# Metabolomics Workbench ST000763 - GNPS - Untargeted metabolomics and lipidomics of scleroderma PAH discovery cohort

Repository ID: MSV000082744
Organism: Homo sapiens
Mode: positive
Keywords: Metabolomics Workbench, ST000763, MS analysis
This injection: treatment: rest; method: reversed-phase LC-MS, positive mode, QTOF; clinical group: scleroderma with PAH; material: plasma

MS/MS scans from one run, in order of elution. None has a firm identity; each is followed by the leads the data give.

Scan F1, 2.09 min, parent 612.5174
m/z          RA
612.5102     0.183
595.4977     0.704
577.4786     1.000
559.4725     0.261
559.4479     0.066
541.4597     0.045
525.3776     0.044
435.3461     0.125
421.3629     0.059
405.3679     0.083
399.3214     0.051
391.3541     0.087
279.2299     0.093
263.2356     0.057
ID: Ion formula probably C36H70NO6+. The call may need more than this one scan.

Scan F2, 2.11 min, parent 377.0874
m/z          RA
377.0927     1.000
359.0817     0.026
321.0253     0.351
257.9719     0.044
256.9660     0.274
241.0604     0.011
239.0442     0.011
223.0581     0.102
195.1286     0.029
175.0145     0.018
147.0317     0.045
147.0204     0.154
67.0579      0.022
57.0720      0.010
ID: Reads as iron adduct ion (FeC17H23NO5+). (p = 0.82)

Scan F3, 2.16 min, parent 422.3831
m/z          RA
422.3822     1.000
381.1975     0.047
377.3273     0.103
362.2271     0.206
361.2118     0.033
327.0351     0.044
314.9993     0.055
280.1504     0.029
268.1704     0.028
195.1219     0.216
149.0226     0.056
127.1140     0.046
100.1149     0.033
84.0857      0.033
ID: Tentatively 2-[2-[2-(2-pentadecoxyethoxy)ethoxy]ethoxy]ethanol, CCCCCCCCCCCCCCCOCCOCCOCCOCCO or a related isomer (C23H48O5, [M+NH4]+).

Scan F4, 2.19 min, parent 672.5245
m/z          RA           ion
672.5247     1.000        C34H74NO11+ precursor
655.4950     0.020
613.3469     0.185
612.4689     0.025        C31H66NO10+ (loss of C3H8O)
552.4376     0.107        C33H60O6+•
551.4360     0.022
489.3570     0.149
459.2798     0.225        C20H43O11+
415.2524     0.015        C18H39O10+
296.1982     0.047        C17H28O4+•
295.1954     0.064        C20H25NO+•
177.1126     0.030        C8H17O4+
133.0862     0.052        C6H13O3+
89.0605      0.017        C4H9O2+
ID: Ion formula probably C34H74NO11+. Class: Organooxygen compounds. (p = 0.86)

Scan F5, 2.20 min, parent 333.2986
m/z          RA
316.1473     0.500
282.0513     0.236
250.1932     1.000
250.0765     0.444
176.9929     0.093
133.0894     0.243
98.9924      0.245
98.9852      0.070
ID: Ion formula probably C19H41O4+. A better scan would help confirm this.

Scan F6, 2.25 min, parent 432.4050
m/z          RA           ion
432.4052     1.000        C25H54NO4+ precursor
415.2682     0.018
415.2539     0.023
415.2124     0.337
414.3540     0.011
295.1222     0.023
281.1422     0.067
151.0976     0.014
135.0811     0.075        C9H11O+
119.0851     0.155        C9H11+
107.0872     0.019
100.1122     0.533        C6H14N+
83.0867      0.032        C6H11+
55.0568      0.019
ID: Ion formula probably C25H54NO4+. (p = 0.58)

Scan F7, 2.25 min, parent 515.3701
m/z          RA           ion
515.3692     1.000        C30H52NaO5+ precursor
416.2232     0.069
416.2155     0.034
415.2077     0.120
411.1695     0.313
291.2044     0.043
273.1818     0.220        C16H26NaO2+
265.1772     0.313        C14H26NaO3+
247.1671     0.232        C14H24NaO2+
235.1345     0.039        C14H19O3+
120.0850     0.083
119.0848     0.130        C9H11+
101.1253     0.034
100.1124     0.180
ID: Ion formula probably C30H52NaO5+. (p = 0.70)

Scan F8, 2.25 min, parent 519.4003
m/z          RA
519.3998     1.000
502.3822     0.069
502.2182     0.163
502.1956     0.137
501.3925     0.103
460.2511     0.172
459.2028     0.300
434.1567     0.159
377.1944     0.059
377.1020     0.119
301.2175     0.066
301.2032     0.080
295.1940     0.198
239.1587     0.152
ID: Losses from the precursor: H2O to 501.3925.

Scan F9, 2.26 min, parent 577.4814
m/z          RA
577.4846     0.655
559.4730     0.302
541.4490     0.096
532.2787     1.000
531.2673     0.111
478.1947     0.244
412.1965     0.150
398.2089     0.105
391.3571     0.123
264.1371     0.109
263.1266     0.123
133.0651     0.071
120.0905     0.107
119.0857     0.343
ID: Ion formula probably C36H65O5+. A better scan would help confirm this.

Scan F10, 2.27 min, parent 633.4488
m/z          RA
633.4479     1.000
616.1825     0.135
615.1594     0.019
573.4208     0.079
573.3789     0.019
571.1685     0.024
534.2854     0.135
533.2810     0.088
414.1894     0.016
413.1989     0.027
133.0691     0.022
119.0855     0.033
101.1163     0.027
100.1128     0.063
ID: The ion is C36H66KO6+. This ion alone may not settle the call.

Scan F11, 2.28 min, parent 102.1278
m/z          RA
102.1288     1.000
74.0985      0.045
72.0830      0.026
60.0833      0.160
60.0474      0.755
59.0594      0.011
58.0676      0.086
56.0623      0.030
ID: Ion formula probably C6H16N+.

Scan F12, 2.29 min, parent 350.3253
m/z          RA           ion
350.3297     0.514        C19H44NO4+ precursor
333.3019     0.451        C19H41O4+ (loss of NH3)
332.2029     0.023
267.1379     0.014
151.0962     1.000        C6H15O4+ (loss of C13H29N)
133.0850     0.130
113.1354     0.014
100.1138     0.025
89.0601      0.248
85.1052      0.012
84.0826      0.024
83.0867      0.016
57.0728      0.019
ID: Tentatively 2-[2-(2-tridecoxyethoxy)ethoxy]ethanol, CCCCCCCCCCCCCOCCOCCOCCO or a related isomer (C19H40O4, [M+NH4]+). Class: Organooxygen compounds. (p = 0.51).
Chance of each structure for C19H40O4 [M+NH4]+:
2-[2-(2-tridecoxyethoxy)ethoxy]ethanol, CCCCCCCCCCCCCOCCOCCOCCO 0.51
not listed 0.49

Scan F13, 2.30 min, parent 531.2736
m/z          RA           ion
531.2747     1.000        C33H39O6+ precursor
411.1687     0.041
397.2070     0.131
320.1716     0.017
307.1181     0.030        C16H19O6+
279.1303     0.016
263.1407     0.028
263.1238     0.028
237.1569     0.029
235.1485     0.048        C18H19+
135.0824     0.037
133.0646     0.129        C9H9O+
119.0854     0.496        C9H11+
91.0545      0.015
ID: Ion formula probably C33H39O6+. This ion alone may not settle the call. (p = 0.75)

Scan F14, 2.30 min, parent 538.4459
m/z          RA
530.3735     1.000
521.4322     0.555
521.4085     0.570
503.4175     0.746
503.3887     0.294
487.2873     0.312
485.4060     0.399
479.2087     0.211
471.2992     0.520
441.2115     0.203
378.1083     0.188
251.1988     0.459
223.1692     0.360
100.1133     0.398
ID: Ion formula probably C32H60NO5+.

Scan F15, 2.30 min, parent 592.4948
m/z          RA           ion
592.5013     0.985        C36H66NO5+ precursor
575.4935     0.128        C36H65NO4+•
575.4702     0.524        C36H63O5+ (loss of NH3)
562.3311     0.409
557.4559     1.000        C36H61O4+ (loss of H2O + NH3)
539.4484     0.240        C36H59O3+ (loss of 2 H2O + NH3)
534.3995     0.096
533.3047     0.096
403.3552     0.083        C27H47O2+ (loss of C9H19NO3)
389.3461     0.109
294.2419     0.071        C18H32NO2+
291.2402     0.071
100.1130     0.570        C6H14N+
59.0620      0.104
ID: Ion formula probably C36H66NO5+. (p = 0.80)
